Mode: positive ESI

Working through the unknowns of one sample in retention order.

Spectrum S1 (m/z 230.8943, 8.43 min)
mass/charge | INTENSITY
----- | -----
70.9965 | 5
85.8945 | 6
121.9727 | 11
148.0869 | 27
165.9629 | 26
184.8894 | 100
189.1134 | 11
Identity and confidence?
Reads as inorganic or metal-containing ion. (p = 0.80)

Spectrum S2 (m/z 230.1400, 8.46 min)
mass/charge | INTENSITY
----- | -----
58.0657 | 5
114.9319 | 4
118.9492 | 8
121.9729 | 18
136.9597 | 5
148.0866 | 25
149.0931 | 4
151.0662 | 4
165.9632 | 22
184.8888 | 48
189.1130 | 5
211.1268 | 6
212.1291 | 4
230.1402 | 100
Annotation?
Ion formula probably C12H16N5+. Another ion of the same compound would help confirm this.

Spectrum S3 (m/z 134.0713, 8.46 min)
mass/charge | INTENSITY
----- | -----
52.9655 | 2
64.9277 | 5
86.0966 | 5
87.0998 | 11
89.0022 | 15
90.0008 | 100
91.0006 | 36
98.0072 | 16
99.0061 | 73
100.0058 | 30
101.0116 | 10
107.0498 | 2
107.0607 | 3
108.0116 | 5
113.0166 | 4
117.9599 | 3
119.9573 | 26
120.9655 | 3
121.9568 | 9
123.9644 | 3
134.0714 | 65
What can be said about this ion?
Ion formula probably C7H8N3+. This spectrum alone may not be enough to confirm it. Much of the strong signal is not assigned to this ion.

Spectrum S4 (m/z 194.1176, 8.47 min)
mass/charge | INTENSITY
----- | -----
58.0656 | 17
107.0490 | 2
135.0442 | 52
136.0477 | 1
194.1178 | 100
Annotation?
[M]+ of C11H16NO2; best candidate, uncertain: (4-carboxyphenyl)methyl-trimethylazanium, C[N+](C)(C)Cc1ccc(C(=O)O)cc1. (p = 0.58).
Assigned peaks: 58.0656 C3H8N+; 107.0490 C7H7O+ loss of C4H9NO; 135.0442 C8H7O2+ loss of C3H9N; 194.1178 C11H16NO2+ precursor
Structure candidates for C11H16NO2 [M]+, most likely first: (4-carboxyphenyl)methyl-trimethylazanium, C[N+](C)(C)Cc1ccc(C(=O)O)cc1: 0.58; (3-carboxyphenyl)methyl-trimethylazanium, C[N+](C)(C)Cc1cccc(C(=O)O)c1: 0.06; none of these: 0.36

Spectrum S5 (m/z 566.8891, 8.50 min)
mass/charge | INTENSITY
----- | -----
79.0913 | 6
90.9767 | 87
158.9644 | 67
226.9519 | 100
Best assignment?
Reads as inorganic or metal-containing ion. (p = 0.80)

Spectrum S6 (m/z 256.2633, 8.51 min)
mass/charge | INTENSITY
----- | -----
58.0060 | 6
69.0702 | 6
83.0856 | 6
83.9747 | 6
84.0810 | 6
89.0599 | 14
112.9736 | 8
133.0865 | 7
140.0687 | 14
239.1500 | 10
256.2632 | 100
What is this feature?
Ion formula C16H34NO+; adduct and structure open. A better scan would help confirm this.

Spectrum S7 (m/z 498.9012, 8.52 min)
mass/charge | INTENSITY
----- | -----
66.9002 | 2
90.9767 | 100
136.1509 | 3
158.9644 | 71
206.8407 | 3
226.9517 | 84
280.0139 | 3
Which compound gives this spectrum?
Probably not a sample metabolite as such: salt cluster ion, C7H3O10F6Na6+. (p = 0.96)

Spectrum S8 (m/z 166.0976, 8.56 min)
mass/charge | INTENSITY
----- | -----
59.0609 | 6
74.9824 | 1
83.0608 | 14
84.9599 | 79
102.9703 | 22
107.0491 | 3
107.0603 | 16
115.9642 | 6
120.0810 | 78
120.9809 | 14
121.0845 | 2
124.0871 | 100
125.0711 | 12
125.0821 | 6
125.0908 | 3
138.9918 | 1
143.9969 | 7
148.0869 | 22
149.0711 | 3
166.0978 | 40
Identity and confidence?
Ion C8H12N3O+, likely [M+H]+ of C8H11N3O; structure open.

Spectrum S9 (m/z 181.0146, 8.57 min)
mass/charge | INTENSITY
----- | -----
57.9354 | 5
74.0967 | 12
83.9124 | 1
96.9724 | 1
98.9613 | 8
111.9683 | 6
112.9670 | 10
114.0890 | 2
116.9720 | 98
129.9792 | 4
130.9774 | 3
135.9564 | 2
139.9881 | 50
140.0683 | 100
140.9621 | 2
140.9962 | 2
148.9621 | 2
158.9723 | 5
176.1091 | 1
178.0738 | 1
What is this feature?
Reads as inorganic or metal-containing ion. (p = 0.80)

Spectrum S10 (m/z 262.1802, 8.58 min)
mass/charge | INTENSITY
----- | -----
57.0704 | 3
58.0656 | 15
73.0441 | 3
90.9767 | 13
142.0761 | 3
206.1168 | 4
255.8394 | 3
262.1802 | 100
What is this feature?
Ion formula C16H24NO2+; adduct and structure open. A better scan would help confirm this.

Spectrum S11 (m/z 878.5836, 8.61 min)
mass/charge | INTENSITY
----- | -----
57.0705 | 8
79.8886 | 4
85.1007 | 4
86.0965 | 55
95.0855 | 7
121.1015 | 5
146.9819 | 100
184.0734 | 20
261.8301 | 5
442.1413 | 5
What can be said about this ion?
Ion formula probably C47H86NNaO10P+. Another ion of the same compound would help confirm this. (p = 0.61).
Assigned peaks: 57.0705 C4H9+; 86.0965 C5H12N+; 95.0855 C7H11+; 121.1015 C9H13+; 146.9819 C2H5NaO4P+

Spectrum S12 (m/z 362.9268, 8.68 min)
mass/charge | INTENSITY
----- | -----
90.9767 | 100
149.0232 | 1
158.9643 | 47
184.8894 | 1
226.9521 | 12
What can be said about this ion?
Probably not a sample metabolite as such: salt cluster ion, C5H5O10Na6+. (p = 0.94)

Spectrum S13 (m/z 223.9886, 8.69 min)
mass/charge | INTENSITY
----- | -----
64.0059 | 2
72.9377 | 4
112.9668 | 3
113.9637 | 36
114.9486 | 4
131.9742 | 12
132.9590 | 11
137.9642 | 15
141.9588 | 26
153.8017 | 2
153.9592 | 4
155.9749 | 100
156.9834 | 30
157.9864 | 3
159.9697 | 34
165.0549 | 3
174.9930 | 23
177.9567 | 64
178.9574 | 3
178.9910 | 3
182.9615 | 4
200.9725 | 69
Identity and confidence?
Reads as inorganic or metal-containing ion. (p = 0.80)

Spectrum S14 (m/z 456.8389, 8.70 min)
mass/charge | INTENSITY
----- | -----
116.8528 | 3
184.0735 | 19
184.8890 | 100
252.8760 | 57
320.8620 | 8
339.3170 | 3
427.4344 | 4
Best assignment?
Reads as inorganic or metal-containing ion. (p = 0.80)

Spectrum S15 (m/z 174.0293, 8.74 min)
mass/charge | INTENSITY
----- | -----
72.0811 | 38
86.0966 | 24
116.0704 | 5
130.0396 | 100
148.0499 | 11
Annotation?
Losses from the precursor: CO2 to 130.0396. By mass alone: 130.0396 C7H4N3+.

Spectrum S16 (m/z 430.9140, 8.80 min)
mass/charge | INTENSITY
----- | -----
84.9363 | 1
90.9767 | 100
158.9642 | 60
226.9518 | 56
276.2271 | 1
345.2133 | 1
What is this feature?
Probably not a sample metabolite as such: salt cluster ion, C6H6O12Na7+. (p = 0.84)
